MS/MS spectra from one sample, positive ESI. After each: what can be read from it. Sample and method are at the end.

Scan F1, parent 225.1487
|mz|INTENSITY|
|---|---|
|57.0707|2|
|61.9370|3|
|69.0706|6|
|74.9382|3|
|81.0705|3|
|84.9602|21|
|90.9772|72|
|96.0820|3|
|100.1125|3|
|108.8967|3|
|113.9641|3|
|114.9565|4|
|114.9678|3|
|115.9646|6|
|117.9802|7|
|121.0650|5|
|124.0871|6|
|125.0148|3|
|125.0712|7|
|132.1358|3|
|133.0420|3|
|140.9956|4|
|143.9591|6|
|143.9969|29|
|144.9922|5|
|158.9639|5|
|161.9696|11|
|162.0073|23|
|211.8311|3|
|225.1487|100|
Tentative composition C13H21O3+. A better scan would help confirm this. Some main peaks are unassigned, so the spectrum may be mixed. Retention 4.2 min.

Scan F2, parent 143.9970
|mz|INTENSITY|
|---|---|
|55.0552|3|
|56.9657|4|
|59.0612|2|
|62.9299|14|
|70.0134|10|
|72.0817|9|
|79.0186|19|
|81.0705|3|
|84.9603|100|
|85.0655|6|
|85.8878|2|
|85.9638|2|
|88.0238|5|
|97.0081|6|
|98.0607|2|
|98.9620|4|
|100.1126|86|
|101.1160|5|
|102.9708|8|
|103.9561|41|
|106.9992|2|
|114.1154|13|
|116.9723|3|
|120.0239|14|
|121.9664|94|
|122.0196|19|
Unassigned. Retention 4.3 min.

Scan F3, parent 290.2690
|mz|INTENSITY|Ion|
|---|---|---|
|56.0503|5|C3H6N+|
|56.9555|1||
|57.0707|2|C4H9+|
|58.0660|2|C3H8N+|
|62.0942|1||
|71.0862|1|C5H11+|
|74.0607|5|C3H8NO+|
|88.0763|7|C4H10NO+|
|90.9774|2||
|95.0860|1|C7H11+ (loss of C9H25NO3)|
|115.9996|1||
|118.0865|3|C5H12NO2+ (loss of C11H24O)|
|122.0815|6|C4H12NO3+ (loss of C12H24)|
|141.8573|1||
|167.8935|1||
|222.1901|1||
|242.2479|33|C15H32NO+ (loss of CH4O2)|
|243.2516|6||
|272.2587|2|C16H34NO2+ (loss of H2O)|
|290.2690|100|C16H36NO3+ precursor|
Likely formula C16H35NO3 ([M+H]+, ion C16H36NO3+). Confidence 0.90. Retention 4.3 min.
Candidates for C16H35NO3 [M+H]+, with the chance of each: N,N-bis(2-hydroxyethyl)dodecan-1-amine oxide, CCCCCCCCCCCC[N+]([O-])(CCO)CCO: 49%; none of these: 51%

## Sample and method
Acquired on: Q Exactive
Study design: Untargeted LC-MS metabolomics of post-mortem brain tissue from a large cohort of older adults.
Sample metadata: run type: blank
Study: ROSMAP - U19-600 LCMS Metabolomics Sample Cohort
Tags: brain
